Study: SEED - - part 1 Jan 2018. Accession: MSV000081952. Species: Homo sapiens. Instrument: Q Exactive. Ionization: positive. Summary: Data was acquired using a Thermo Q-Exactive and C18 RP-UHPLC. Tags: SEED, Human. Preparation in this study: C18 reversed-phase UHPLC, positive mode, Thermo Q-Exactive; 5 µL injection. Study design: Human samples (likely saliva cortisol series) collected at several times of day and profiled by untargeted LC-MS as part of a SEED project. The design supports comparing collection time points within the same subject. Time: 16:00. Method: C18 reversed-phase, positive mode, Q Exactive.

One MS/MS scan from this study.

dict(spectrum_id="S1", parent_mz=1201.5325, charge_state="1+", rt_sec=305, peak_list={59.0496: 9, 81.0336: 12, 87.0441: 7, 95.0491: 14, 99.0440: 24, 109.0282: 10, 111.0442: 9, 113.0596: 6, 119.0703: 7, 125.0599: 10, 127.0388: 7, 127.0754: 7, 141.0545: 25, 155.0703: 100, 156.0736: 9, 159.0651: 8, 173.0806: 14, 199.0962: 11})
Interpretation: Fragments with one fitting formula: 155.0703 C8H11O3+, 141.0545 C7H9O3+, 99.0440 C5H7O2+. Formula: undetermined. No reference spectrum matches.
